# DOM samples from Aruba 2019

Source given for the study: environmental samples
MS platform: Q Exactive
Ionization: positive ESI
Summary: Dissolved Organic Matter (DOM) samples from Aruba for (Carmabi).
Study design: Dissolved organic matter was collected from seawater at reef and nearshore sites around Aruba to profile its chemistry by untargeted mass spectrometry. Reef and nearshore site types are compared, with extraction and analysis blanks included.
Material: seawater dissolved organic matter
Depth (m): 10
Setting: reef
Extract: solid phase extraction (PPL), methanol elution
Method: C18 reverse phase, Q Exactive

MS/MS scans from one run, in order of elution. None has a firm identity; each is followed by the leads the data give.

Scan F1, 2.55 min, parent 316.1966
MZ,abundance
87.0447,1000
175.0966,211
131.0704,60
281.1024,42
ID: Fragments: 131.0704 C6H11O3+, 87.0447 C4H7O2+. Best ion formula, uncertain: C12H30NO8+.

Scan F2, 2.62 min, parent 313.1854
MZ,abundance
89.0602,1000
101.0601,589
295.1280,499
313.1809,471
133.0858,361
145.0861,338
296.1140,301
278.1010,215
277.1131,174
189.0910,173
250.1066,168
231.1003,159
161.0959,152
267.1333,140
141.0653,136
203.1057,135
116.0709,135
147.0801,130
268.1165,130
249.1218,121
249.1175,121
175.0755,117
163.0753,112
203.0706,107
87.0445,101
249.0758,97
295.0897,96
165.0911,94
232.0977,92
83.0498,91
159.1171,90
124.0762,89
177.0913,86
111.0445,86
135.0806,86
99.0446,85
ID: Fragment formulas: 161.0959 C11H13O+, 147.0801 C10H11O+, 145.0861 C7H13O3+, 133.0858 C6H13O3+, 101.0601 C5H9O2+, 89.0602 C4H9O2+. Likely formula C13H28O8 ([M+H]+, ion C13H29O8+).

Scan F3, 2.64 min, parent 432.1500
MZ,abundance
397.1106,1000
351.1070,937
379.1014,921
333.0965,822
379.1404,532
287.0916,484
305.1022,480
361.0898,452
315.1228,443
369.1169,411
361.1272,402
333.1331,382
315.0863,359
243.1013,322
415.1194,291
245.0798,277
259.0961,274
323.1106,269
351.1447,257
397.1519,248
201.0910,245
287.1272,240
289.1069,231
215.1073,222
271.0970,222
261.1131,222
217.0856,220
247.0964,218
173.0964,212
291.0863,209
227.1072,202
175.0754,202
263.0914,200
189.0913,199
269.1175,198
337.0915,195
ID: Main product ions: 315.0863 C17H15O6+, 305.1022 C16H17O6+, 287.0916 C16H15O5+, 243.1013 C15H15O3+. Likely formula C18H22O11 ([M+NH4]+, ion C18H26NO11+).

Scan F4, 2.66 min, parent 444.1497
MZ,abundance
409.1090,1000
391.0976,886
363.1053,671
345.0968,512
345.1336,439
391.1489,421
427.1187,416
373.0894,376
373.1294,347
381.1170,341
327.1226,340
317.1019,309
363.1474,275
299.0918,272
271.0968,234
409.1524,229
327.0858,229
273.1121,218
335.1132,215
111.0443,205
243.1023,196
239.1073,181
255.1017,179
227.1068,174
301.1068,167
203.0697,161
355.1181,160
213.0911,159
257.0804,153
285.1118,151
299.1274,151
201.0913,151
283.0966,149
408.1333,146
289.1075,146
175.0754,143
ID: Ion formula C19H26NO11+; adduct and structure open. This scan alone may not settle the call.

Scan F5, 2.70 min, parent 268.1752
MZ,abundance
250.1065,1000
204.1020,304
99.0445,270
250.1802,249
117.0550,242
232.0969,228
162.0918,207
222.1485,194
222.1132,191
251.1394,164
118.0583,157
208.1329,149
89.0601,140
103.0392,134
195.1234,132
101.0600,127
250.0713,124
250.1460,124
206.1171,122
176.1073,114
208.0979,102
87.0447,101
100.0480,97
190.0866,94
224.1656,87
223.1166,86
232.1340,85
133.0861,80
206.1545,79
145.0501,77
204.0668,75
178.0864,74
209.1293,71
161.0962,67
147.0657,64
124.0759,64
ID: Best ion formula, uncertain: C11H26NO6+. The call may need more than this one scan.

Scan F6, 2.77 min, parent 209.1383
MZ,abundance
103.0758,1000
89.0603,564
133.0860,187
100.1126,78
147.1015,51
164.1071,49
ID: Likely COCCOCCOCCOCCO (C9H20O5, [M+H]+).
Ranked candidates for C9H20O5 [M+H]+: COCCOCCOCCOCCO, p=81%; something else, p=19%

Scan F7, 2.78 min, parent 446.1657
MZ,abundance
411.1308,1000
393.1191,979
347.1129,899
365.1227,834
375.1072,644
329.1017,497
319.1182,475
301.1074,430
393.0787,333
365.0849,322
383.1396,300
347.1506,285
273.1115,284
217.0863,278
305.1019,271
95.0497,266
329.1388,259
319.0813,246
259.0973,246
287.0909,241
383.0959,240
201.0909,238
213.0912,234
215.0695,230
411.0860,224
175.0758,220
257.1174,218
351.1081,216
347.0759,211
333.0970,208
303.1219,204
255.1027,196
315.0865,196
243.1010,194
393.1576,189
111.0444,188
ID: Neutral losses: H2O + NH3 to 411.1308. Likely formula C19H24O11 ([M+NH4]+, ion C19H28NO11+).

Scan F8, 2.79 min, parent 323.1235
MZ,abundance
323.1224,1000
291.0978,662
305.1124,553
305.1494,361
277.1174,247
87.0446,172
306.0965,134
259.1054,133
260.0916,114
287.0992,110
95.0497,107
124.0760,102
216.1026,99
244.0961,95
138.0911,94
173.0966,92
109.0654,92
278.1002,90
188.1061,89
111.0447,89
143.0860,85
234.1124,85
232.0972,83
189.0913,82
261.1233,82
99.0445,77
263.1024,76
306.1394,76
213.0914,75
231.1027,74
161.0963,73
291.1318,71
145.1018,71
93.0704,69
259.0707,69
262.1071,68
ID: Neutral losses: CH4O to 291.0978, C2H4O2 to 263.1024. Fragments with one fitting formula: 124.0760 C7H10NO+, 95.0497 C6H7O+, 87.0446 C4H7O2+. No formula scored well. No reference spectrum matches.

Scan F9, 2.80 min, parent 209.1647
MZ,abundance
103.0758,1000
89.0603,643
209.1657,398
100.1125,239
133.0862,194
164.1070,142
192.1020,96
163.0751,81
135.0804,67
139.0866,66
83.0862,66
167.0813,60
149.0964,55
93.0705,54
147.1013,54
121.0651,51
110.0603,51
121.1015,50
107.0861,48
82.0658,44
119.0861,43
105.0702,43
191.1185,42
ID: Neutral losses: C2H7N to 164.1070. Ion formula C12H21N2O+; adduct and structure open. This scan alone may not settle the call. Some main peaks are unassigned, so the spectrum may be mixed.

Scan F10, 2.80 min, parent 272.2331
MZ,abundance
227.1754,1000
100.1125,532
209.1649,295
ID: Neutral losses: C2H7N to 227.1754. Ranked ion formulas (unconfirmed): C14H30N3O2+ 0.80. Top candidate: [M+H]+ of C14H29N3O2. If C14H30N3O2+: assigned ions: 227.1754 C12H23N2O2+, 209.1649 C12H21N2O+, 100.1125 C6H14N+. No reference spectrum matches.

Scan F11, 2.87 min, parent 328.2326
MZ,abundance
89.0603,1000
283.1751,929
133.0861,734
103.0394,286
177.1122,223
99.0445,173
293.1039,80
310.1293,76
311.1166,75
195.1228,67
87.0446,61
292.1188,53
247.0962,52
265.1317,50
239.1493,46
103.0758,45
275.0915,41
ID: Neutral losses: C2H7N to 283.1751. Likely formula C14H30O7 ([M+NH4]+, ion C14H34NO7+).
Ranked candidates for C14H30O7 [M+NH4]+: CCOCCOCCOCCOCCOCCOCCO, p=38%; CCC(O)COCCOCCOCCOCCOCCO, p=4%; something else, p=58%

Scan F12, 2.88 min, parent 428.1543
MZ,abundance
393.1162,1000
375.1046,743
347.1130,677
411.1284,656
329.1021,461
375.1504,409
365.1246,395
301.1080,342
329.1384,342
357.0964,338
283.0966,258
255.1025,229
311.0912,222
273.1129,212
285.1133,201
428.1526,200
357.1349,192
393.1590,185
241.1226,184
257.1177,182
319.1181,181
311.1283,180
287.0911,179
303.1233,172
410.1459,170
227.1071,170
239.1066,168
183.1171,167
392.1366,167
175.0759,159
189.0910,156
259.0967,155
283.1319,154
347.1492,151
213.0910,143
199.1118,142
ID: Neutral losses: NH3 to 411.1284. Likely formula C19H22O10 ([M+NH4]+, ion C19H26NO10+).

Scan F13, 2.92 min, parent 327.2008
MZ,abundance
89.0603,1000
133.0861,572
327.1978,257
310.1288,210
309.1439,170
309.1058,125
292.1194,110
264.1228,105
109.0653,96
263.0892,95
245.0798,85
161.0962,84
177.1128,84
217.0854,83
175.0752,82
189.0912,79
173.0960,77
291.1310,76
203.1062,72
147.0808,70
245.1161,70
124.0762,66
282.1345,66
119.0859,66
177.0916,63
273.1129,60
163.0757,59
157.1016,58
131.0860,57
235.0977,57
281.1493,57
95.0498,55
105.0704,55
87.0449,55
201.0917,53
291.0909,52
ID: Tentatively heptaethylene glycol, OCCOCCOCCOCCOCCOCCOCCO or a related isomer (C14H30O8, [M+H]+).
Ranked candidates for C14H30O8 [M+H]+: heptaethylene glycol, OCCOCCOCCOCCOCCOCCOCCO, p=13%; something else, p=87%

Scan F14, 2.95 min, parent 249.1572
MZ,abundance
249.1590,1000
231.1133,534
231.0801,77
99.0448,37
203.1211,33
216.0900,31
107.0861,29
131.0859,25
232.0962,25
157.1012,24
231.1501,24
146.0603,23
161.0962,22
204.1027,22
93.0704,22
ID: Best ion formula, uncertain: C12H22N2NaO2+. Another ion of the same compound would help confirm this.

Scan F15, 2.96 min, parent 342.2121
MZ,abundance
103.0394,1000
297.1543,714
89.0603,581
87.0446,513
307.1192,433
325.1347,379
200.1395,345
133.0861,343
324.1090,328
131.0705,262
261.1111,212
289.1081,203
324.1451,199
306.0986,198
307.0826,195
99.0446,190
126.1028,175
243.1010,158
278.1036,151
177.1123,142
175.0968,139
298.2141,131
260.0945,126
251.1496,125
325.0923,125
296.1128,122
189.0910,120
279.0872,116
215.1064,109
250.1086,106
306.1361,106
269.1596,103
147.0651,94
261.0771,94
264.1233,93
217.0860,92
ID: Neutral losses: C2H7N to 297.1543, C3H9NO2 to 251.1496. Likely formula C14H28O8 ([M+NH4]+, ion C14H32NO8+). This scan alone may not settle the call.

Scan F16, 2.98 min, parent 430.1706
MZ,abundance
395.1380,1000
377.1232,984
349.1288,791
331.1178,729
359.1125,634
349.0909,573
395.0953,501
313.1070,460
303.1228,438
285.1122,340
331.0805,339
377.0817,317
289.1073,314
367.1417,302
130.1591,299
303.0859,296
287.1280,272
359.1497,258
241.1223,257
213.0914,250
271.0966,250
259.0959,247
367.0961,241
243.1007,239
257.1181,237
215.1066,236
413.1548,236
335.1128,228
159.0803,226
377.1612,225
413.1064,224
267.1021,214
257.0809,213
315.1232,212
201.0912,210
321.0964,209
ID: Assigned ions: 377.1232 C19H21O8+, 349.1288 C18H21O7+. Ion formula C19H28NO10+; adduct and structure open.
